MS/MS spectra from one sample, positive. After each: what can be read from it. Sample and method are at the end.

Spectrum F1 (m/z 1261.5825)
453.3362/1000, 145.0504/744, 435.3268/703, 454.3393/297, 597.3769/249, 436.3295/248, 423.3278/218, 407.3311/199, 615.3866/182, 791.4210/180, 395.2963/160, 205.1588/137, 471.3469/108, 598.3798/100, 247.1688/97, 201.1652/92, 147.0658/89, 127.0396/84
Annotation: Tentatively Ladyginoside D, CC1(C)CCC2(C(=O)OC3OC(COC4OC(CO)C(OC5OC(CO)C(O)C(O)C5O)C(O)C4O)C(O)C(O)C3O)CCC3(C)C(=CCC4C5(C)CCC(OC6OC(C(=O)O)C(OC7OC(CO)C(O)C(O)C7O)C(O)C6O)C(C)(CO)C5CCC43C)C2C1 or a related isomer (C60H96O30, [M+H-2H2O]+). Confidence 0.51. Observed at 4.3 min.
Peaks: 127.0396 C6H7O3+ | 145.0504 C6H9O4+ | 147.0658 C6H11O4+ | 201.1652 C15H21+ | 205.1588 C14H21O+ | 395.2963 C27H39O2+ | 407.3311 C29H43O+ | 423.3278 C29H43O2+ | 435.3268 C30H43O2+ | 453.3362 C30H45O3+ | 471.3469 C30H47O4+ | 791.4210 C42H63O14+

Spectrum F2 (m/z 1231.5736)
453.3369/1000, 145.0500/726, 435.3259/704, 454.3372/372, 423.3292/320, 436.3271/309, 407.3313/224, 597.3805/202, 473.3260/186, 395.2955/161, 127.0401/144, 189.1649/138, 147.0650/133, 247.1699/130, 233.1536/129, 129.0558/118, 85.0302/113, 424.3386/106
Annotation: Fragments with one fitting formula: 129.0558 C6H9O3+, 127.0401 C6H7O3+. Observed at 4.3 min.

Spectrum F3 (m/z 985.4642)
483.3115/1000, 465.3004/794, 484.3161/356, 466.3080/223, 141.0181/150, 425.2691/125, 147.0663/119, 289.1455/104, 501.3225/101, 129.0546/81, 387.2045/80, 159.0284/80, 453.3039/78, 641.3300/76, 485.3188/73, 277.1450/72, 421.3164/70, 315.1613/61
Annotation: Likely formula C48H72O21 ([M+H]+, ion C48H73O21+). Confidence 0.86. Observed at 4.7 min.
Peaks: 129.0546 C6H9O3+ | 141.0181 C6H5O4+ | 147.0663 C6H11O4+ | 277.1450 C16H21O4+ | 289.1455 C17H21O4+ | 315.1613 C19H23O4+ | 387.2045 C19H31O8+ | 421.3164 C22H45O7+ | 425.2691 C27H37O4+ | 453.3039 C29H41O4+ | 465.3004 C30H41O4+ | 466.3080 C30H42O4+• | 483.3115 C30H43O5+ | 501.3225 C30H45O6+ | 641.3300 C25H53O18+
Candidates for C48H72O21 [M+H]+, with the chance of each: CC1OC(OC2C(OC3C(OC4CCC5(C)C(CCC6(C)C5CC=C5C7CC8(C(=O)O)CC(OC8=O)C7(C)CCC56C)C4(C)CO)OC(C(=O)O)C(O)C3O)OC(CO)C(O)C2O)C(O)C(O)C1O (in silico), p=10% | CC1OC(OC2C(OC3C(OC4CCC5(C)C(CCC6(C)C5CC(O)C5=C7CC(C)(C(=O)O)CC(=O)C=C7CCC56C)C4(C)CO)OC(C(=O)O)C(O)C3O)OC(CO)C(O)C2O)C(O)C(O)C1O, p=4% | none of these, p=86%

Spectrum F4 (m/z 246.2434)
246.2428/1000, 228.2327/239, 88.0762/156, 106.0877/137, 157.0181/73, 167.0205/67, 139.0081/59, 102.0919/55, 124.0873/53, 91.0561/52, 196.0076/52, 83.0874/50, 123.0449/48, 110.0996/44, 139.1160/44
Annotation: The ion is C14H32NO2+. Confidence 0.96. Observed at 4.6 min.
Peaks: 88.0762 C4H10NO+ | 102.0919 C5H12NO+ | 106.0877 C4H12NO2+ | 228.2327 C14H30NO+ | 246.2428 C14H32NO2+ precursor
Candidates, with the chance of each: Myristic acid, CCCCCCCCCCCCCC(=O)O as [M+NH4]+, p=23% | 2-[decyl(2-hydroxyethyl)amino]ethanol, CCCCCCCCCCN(CCO)CCO as [M+H]+, p=13% | none of these, p=64%

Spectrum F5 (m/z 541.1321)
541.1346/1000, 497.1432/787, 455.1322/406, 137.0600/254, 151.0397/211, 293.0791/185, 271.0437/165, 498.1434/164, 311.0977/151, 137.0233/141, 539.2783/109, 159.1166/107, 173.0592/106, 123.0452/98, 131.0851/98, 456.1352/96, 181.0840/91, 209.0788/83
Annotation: Tentatively 6'-Malonyl-3-Glu Medicarpin (NMR), COc1ccc2c(c1)OC1c3ccc(OC4OC(COC(=O)CC(=O)O)C(O)C(O)C4O)cc3OCC21 or a related isomer (C25H26O12, [M+Na]+). Confidence 0.62. Observed at 4.4 min.
Peaks: 123.0452 C7H7O2+ | 137.0233 C7H5O3+ | 137.0600 C8H9O2+ | 151.0397 C8H7O3+ | 173.0592 C9H10NaO2+ | 181.0840 C8H14NaO3+ | 209.0788 C9H14NaO4+ | 271.0437 C9H12NaO8+ | 293.0791 C16H14NaO4+ | 455.1322 C22H24NaO9+ | 497.1432 C24H26NaO10+ | 541.1346 C25H26NaO12+ precursor
Candidates for C25H26O12 [M+Na]+, with the chance of each: 6'-Malonyl-3-Glu Medicarpin (NMR), COc1ccc2c(c1)OC1c3ccc(OC4OC(COC(=O)CC(=O)O)C(O)C(O)C4O)cc3OCC21, p=62% | COc1ccc2c(c1)OCC1c3ccc(OC4OC(COC(=O)CC(=O)O)C(O)C(O)C4O)cc3OC21 (in silico), p=4% | none of these, p=34%

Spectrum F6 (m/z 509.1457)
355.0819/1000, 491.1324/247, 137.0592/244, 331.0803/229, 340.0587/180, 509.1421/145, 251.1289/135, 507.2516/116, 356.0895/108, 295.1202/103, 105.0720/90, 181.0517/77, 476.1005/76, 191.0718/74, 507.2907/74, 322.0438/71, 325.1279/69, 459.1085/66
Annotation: Likely formula C27H24O10 ([M+H]+, ion C27H25O10+). This scan alone may not settle the call. Confidence 0.75. Observed at 4.4 min.
Peaks: 181.0517 C9H9O4+ | 191.0718 C11H11O3+ | 295.1202 C15H19O6+ | 340.0587 C18H12O7+• | 355.0819 C19H15O7+ | 356.0895 C19H16O7+• | 459.1085 C26H19O8+ | 509.1421 C27H25O10+ precursor
Candidates for C27H24O10 [M+H]+, with the chance of each: COc1cc(C2c3c(cc(OC)c(O)c3OC)-c3oc4cc(O)cc(O)c4c(=O)c3C2CO)ccc1O, p=12% | none of these, p=88%

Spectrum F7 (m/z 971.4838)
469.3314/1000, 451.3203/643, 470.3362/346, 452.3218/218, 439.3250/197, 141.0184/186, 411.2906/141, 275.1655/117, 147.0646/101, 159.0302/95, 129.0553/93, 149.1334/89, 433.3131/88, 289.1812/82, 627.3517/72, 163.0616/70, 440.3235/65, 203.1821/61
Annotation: Tentatively CC1OC(OC2C(OC3C(OC4CCC5(C)C(CCC6(C)C5CC=C5C7CC(C)(C(=O)O)CC(=O)C7(C)CCC56C)C4(C)CO)OC(C(=O)O)C(O)C3O)OC(CO)C(O)C2O)C(O)C(O)C1O or a related isomer (C48H74O20, [M+H]+). Likely class: Prenol lipids. Confidence 0.51. Observed at 4.8 min.
Peaks: 129.0553 C6H9O3+ | 141.0184 C6H5O4+ | 149.1334 C11H17+ | 159.0302 C6H7O5+ | 163.0616 C6H11O5+ | 275.1655 C17H23O3+ | 289.1812 C18H25O3+ | 411.2906 C27H39O3+ | 433.3131 C30H41O2+ | 439.3250 C29H43O3+ | 469.3314 C30H45O4+

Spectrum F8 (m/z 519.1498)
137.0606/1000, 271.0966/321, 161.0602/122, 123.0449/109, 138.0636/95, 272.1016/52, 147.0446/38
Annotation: [M+H]+ of C25H26O12; probably 6'-Malonyl-3-Glu Medicarpin (NMR), COc1ccc2c(c1)OC1c3ccc(OC4OC(COC(=O)CC(=O)O)C(O)C(O)C4O)cc3OCC21 or a near isomer. Confidence 0.90. Observed at 4.4 min.
Peaks: 123.0449 C7H7O2+ | 137.0606 C8H9O2+ | 161.0602 C10H9O2+ | 271.0966 C16H15O4+
Candidates for C25H26O12 [M+H]+, with the chance of each: 6'-Malonyl-3-Glu Medicarpin (NMR), COc1ccc2c(c1)OC1c3ccc(OC4OC(COC(=O)CC(=O)O)C(O)C(O)C4O)cc3OCC21, p=90% | none of these, p=10%

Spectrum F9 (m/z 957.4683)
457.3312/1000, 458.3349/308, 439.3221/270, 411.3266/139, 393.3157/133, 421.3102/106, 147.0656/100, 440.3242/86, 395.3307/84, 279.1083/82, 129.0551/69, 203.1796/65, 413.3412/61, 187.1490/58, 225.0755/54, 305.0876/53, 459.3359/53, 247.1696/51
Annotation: Tentatively CC1OC(OC2C(OC(=O)C34CCC(C)(C)CC3C3=CCC5C6(C)CC(O)C(OC7OC(C(=O)O)C(O)C(O)C7O)C(C)(C(=O)O)C6CCC5(C)C3(C)CC4)OCC(O)C2O)C(O)C(O)C1O or a related isomer (C47H72O20, [M+H]+). Likely class: Prenol lipids. Confidence 0.52. Observed at 4.6 min.
Peaks: 129.0551 C6H9O3+ | 147.0656 C6H11O4+ | 187.1490 C14H19+ | 203.1796 C15H23+ | 247.1696 C16H23O2+ | 279.1083 C11H19O8+ | 305.0876 C12H17O9+ | 393.3157 C28H41O+ | 395.3307 C28H43O+ | 411.3266 C28H43O2+ | 413.3412 C28H45O2+ | 421.3102 C29H41O2+ | 439.3221 C29H43O3+ | 457.3312 C29H45O4+
Candidates for C47H72O20 [M+H]+, with the chance of each: CC1OC(OC2C(OC(=O)C34CCC(C)(C)CC3C3=CCC5C6(C)CC(O)C(OC7OC(C(=O)O)C(O)C(O)C7O)C(C)(C(=O)O)C6CCC5(C)C3(C)CC4)OCC(O)C2O)C(O)C(O)C1O, p=41% | Celosin H, CC1(C)CCC2(C(=O)OC3OC(CO)C(O)C(O)C3O)CCC3(C)C(=CCC4C5(C)CC(O)C(OC6OC(C(=O)O)C(O)C(OC7OCC(O)C(O)C7O)C6O)C(C)(C=O)C5CCC43C)C2C1, p=3% | CC1OC(OC(=O)C23CCC(C)(C)CC2C2=CCC4C5(C)CC(O)C(OC6OC(C(=O)O)C(O)C(O)C6O)C(C)(C(=O)O)C5CCC4(C)C2(C)CC3)C(OC2OCC(O)C(O)C2O)C(O)C1O (in silico), p=3% | none of these, p=53%

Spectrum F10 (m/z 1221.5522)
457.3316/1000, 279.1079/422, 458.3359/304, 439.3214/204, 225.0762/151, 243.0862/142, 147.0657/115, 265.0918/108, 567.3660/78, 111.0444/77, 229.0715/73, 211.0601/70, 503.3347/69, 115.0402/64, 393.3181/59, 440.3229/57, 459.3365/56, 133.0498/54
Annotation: Tentatively CC1OC(OC2C(OC(=O)C34CCC(C)(C)CC3C3=CCC5C6(C)CC(O)C(OC7OC(C(=O)O)C(O)C(O)C7O)C(C)(C(=O)O)C6CCC5(C)C3(C)CC4)OCC(O)C2O)C(O)C(OC2OCC(O)(CO)C2O)C1OC1OCC(O)C(O)C1O or a related isomer (C57H88O28, [M+H]+). Likely class: Prenol lipids. Confidence 0.52. Observed at 4.5 min.
Peaks: 111.0444 C6H7O2+ | 115.0402 C5H7O3+ | 133.0498 C5H9O4+ | 147.0657 C6H11O4+ | 211.0601 C10H11O5+ | 225.0762 C11H13O5+ | 229.0715 C10H13O6+ | 243.0862 C11H15O6+ | 265.0918 C10H17O8+ | 279.1079 C11H19O8+ | 393.3181 C28H41O+ | 439.3214 C29H43O3+ | 457.3316 C29H45O4+ | 503.3347 C37H43O+

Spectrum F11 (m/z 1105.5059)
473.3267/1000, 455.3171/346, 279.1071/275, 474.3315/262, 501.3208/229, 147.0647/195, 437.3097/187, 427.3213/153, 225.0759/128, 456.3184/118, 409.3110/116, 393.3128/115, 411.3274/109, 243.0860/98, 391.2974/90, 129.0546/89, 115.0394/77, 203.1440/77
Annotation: Tentatively CC1OC(OC2C(OC(=O)C34CCC(C)(C)CC3C3=CCC5C6(C)CC(O)C(OC7OC(C(=O)O)C(O)C(O)C7O)C(C)(C(=O)O)C6CCC5(C)C3(C)CC4O)OCC(O)C2O)C(O)C(O)C1OC1OCC(O)C(O)C1O or a related isomer (C52H80O25, [M+H]+). Confidence 0.52. Observed at 4.3 min.
Peaks: 115.0394 C5H7O3+ | 129.0546 C6H9O3+ | 203.1440 C14H19O+ | 225.0759 C11H13O5+ | 409.3110 C28H41O2+ | 411.3274 C28H43O2+ | 427.3213 C28H43O3+ | 437.3097 C29H41O3+ | 455.3171 C29H43O4+ | 473.3267 C29H45O5+
Candidates for C52H80O25 [M+H]+, with the chance of each: CC1OC(OC2C(OC(=O)C34CCC(C)(C)CC3C3=CCC5C6(C)CC(O)C(OC7OC(C(=O)O)C(O)C(O)C7O)C(C)(C(=O)O)C6CCC5(C)C3(C)CC4O)OCC(O)C2O)C(O)C(O)C1OC1OCC(O)C(O)C1O, p=26% | CC1OC(OC2COC(OC3C(OC(=O)C45CCC(C)(C)CC4C4=CCC6C7(C)CC(O)C(OC8OC(C(=O)O)C(O)C(O)C8O)C(C)(C(=O)O)C7CCC6(C)C4(C)CC5O)OCC(O)C3O)C(O)C2O)C(O)C(O)C1O, p=6% | none of these, p=68%

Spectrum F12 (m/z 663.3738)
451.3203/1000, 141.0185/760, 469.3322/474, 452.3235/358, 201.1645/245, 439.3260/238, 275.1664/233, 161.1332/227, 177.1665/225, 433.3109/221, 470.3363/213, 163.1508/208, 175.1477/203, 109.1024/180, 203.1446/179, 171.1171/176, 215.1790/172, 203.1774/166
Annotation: Likely formula C36H54O11 ([M+H]+, ion C36H55O11+). Observed at 4.8 min.

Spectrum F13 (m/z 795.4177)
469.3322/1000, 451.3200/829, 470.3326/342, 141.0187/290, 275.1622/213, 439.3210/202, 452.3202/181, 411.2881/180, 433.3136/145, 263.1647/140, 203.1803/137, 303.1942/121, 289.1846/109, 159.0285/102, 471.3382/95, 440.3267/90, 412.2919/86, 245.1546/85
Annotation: The ion is C41H63O15+. This ion alone may not settle the call. Observed at 4.8 min.

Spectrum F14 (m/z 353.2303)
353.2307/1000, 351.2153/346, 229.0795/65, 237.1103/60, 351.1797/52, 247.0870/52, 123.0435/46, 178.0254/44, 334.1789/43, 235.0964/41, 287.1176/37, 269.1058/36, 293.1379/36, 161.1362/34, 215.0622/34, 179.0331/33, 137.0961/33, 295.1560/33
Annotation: No annotation. Observed at 4.7 min.

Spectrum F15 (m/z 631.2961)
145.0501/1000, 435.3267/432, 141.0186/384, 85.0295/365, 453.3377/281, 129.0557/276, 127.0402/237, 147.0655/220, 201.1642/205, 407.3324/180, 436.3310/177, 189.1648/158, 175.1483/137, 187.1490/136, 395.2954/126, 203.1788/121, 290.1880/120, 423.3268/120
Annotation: Fragments with one fitting formula: 129.0557 C6H9O3+, 127.0402 C6H7O3+, 85.0295 C4H5O2+. Observed at 4.3 min.

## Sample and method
Source: Ceratotherium simum simum
MS platform: maXis
Study design: Untargeted metabolomics of fecal extracts from southern white rhinoceros sampled as numbered animals and wells.
Sample: method: C18 RP-UHPLC, positive mode, Bruker maXis Impact; extract: methanol; material: feces
Dataset: SD Zoo - TheWilds - Maxis
Keywords: Rhino, fecal
